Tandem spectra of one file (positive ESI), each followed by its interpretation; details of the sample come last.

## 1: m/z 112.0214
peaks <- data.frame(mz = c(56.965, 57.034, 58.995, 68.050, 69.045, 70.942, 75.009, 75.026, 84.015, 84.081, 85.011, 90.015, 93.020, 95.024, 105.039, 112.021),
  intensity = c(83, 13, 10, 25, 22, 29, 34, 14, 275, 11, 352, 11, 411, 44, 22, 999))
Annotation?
Tentative composition C5H6NS+. Observed at 104 s.

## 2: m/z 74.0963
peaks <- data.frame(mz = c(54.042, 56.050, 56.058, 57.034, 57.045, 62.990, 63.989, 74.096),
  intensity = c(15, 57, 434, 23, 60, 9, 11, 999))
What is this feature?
Tentative composition C4H12N+. Observed at 106 s.

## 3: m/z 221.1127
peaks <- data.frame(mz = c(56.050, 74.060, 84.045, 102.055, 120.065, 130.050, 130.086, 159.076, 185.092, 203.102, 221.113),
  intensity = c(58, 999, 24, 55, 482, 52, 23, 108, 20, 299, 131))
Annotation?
[M+H]+ of C8H16N2O5; a weak lead is threonyl-threonine, CC(O)C(N)C(=O)NC(C(=O)O)C(C)O or something close to it. Class: Carboxylic acids and derivatives. Observed at 106 s.
Chance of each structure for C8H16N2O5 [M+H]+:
- threonyl-threonine, CC(O)C(N)C(=O)NC(C(=O)O)C(C)O (0.65)
- CC(O)C(N)C(=O)OC(C)C(N)C(=O)O (0.03)
- other (0.32)
Annotated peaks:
- m/z 56.050 C3H6N+
- m/z 74.060 C3H8NO+
- m/z 102.055 C4H8NO2+
- m/z 120.065 C4H10NO3+
- m/z 130.050 C5H8NO3+
- m/z 159.076 C6H11N2O3+
- m/z 203.102 C8H15N2O4+
- m/z 221.113 C8H17N2O5+ (precursor)

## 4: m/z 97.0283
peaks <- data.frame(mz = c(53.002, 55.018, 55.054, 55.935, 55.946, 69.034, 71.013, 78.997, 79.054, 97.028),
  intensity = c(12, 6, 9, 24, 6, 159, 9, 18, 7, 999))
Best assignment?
Tentative composition C5H5O2+. Observed at 110 s.
Chance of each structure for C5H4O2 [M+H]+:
- 4-Pyrone, O=c1ccocc1 (0.21)
- Furfural, O=Cc1ccco1 (0.05)
- other (0.74)
Annotated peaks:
- m/z 53.002 C3HO+
- m/z 69.034 C4H5O+
- m/z 71.013 C3H3O2+
- m/z 97.028 C5H5O2+ (precursor)

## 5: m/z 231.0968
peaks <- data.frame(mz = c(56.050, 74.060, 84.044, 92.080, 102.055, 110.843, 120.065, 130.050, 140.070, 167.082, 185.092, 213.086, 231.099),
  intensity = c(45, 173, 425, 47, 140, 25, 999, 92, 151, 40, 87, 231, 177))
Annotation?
[M+H-H2O]+ of C9H16N2O6; a weak lead is Glu-Thr, CC(O)C(NC(=O)C(N)CCC(=O)O)C(=O)O or something close to it. Class: Carboxylic acids and derivatives. Observed at 112 s.
Chance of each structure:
- CC(O)C(NC(=O)C1CCC(=O)N1)C(=O)O as [M+H]+ (0.25)
- Glu-Thr, CC(O)C(NC(=O)C(N)CCC(=O)O)C(=O)O as [M+H-H2O]+ (0.20)
- gamma-glutamylthreonine, CC(O)C(NC(=O)CCC(N)C(=O)O)C(=O)O as [M+H-H2O]+ (0.04)
- other (0.51)
Annotated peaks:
- m/z 56.050 C3H6N+
- m/z 74.060 C3H8NO+
- m/z 84.044 C4H6NO+
- m/z 102.055 C4H8NO2+
- m/z 120.065 C4H10NO3+
- m/z 130.050 C5H8NO3+
- m/z 140.070 C7H10NO2+
- m/z 185.092 C8H13N2O3+
- m/z 213.086 C9H13N2O4+
- m/z 231.099 C9H15N2O5+ (precursor)

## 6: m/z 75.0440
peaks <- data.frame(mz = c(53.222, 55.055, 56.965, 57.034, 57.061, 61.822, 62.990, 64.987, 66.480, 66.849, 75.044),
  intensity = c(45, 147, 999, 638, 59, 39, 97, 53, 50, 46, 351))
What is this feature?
The ion is C3H7O2+. This scan alone may not settle the call. Observed at 105 s.

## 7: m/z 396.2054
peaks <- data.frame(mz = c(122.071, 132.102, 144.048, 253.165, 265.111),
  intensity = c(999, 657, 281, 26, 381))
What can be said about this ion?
Candidate ion formulas, none certain: C18H30N5O3S+ (score 0.34, explains 100%). Fragments with one fitting formula: 132.102 C6H14NO2+, 122.071 C6H8N3+. Observed at 105 s.

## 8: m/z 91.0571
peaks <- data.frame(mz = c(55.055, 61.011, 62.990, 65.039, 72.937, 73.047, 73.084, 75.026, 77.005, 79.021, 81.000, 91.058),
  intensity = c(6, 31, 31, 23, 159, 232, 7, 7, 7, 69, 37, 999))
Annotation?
Losses from the precursor: H2O to 73.047. Observed at 101 s.

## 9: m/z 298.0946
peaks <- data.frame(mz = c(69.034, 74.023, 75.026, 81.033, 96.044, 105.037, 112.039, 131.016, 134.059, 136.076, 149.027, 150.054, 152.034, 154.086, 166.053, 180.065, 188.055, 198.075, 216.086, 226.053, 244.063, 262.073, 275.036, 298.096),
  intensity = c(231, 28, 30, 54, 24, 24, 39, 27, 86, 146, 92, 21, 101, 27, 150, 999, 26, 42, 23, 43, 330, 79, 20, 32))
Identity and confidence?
Ion C10H20NO7S+, likely [M+H]+ of C10H19NO7S; structure open. Class: Carboxylic acids and derivatives. Observed at 110 s.
Annotated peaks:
- m/z 69.034 C4H5O+
- m/z 81.033 C5H5O+
- m/z 134.059 C8H8NO+
- m/z 136.076 C8H10NO+
- m/z 149.027 C5H9O3S+
- m/z 152.034 C7H6NO3+
- m/z 166.053 C5H12NO3S+
- m/z 180.065 C9H10NO3+
- m/z 198.075 C9H12NO4+
- m/z 226.053 C10H12NO3S+
- m/z 244.063 C10H14NO4S+
- m/z 262.073 C10H16NO5S+
- m/z 298.096 C10H20NO7S+ (precursor)

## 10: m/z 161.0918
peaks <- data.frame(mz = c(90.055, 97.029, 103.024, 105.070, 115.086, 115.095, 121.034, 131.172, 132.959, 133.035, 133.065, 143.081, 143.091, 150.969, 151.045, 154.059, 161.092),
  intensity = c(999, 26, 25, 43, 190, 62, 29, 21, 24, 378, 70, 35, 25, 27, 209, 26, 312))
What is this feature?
[M+H]+ of C6H12N2O3; probably alanyl-L-alanine, CC(N)C(=O)NC(C)C(=O)O or a near isomer. Class: Carboxylic acids and derivatives. Observed at 107 s.
Chance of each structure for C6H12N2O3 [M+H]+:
- alanyl-L-alanine, CC(N)C(=O)NC(C)C(=O)O (0.83)
- other (0.17)
Annotated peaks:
- m/z 90.055 C3H8NO2+
- m/z 115.086 C5H11N2O+
- m/z 161.092 C6H13N2O3+ (precursor)

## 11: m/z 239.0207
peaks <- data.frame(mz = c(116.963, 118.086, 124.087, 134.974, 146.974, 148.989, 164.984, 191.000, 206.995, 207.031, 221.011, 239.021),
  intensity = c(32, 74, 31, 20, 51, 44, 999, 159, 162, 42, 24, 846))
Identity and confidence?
Probably not a sample metabolite as such: iron adduct ion, FeC6H15O6+. Observed at 103 s.

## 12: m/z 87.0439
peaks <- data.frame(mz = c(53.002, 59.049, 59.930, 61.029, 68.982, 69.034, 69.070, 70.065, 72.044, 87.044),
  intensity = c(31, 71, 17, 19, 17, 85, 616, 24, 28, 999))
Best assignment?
The ion is C4H7O2+. This scan alone may not settle the call. Observed at 110 s.

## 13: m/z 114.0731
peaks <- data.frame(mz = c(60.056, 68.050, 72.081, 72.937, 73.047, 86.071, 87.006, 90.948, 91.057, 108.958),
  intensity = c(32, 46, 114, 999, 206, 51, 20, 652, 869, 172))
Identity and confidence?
No annotation. Observed at 106 s.

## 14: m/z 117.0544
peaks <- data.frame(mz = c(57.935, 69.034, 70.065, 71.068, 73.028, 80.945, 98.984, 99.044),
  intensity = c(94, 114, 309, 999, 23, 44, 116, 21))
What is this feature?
Fragments with one fitting formula: 69.034 C4H5O+. Observed at 113 s.

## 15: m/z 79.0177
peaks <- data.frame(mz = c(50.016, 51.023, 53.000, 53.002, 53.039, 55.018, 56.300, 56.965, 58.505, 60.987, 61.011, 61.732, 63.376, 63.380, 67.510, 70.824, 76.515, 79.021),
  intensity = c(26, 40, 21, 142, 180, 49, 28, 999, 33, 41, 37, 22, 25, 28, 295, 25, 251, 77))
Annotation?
The ion is C5H3O+. Possibly formed in the source. Some main peaks are unassigned, so the spectrum may be mixed. Observed at 110 s.

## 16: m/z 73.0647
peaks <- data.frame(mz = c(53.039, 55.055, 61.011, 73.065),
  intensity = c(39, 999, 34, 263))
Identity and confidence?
Ion C4H9O+, likely [M+H]+ of C4H8O; structure open. Class: Organooxygen compounds. Observed at 113 s.
Chance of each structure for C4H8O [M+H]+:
- Butanone, CCC(C)=O (0.14)
- 2-methylpropanal, CC(C)C=O (0.11)
- other (0.75)
Annotated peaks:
- m/z 55.055 C4H7+
- m/z 73.065 C4H9O+ (precursor)

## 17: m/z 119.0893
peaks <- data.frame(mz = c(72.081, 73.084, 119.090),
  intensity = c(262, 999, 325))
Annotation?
The ion is C5H12NO2+. What was isolated is the M+1 isotope of that ion. Observed at 108 s.

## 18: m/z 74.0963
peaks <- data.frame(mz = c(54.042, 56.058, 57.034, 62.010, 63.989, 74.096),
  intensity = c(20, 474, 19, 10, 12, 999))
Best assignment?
The ion is C4H12N+. Observed at 114 s.

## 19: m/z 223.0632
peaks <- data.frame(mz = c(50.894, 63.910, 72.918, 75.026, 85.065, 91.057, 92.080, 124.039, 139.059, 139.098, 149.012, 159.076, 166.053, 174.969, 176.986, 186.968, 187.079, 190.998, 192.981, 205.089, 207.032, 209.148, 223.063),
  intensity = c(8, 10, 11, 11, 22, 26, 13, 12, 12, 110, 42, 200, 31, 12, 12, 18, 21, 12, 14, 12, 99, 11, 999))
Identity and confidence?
Reads as siloxane background ion. This scan alone may not settle the call. Observed at 104 s.

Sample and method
Organism or sample type: Homo sapiens
Preparation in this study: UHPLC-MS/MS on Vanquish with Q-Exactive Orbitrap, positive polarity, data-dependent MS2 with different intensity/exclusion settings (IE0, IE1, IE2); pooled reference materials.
Treatment: omnivore diet
Material: stool
Extract: lyophilized
Method: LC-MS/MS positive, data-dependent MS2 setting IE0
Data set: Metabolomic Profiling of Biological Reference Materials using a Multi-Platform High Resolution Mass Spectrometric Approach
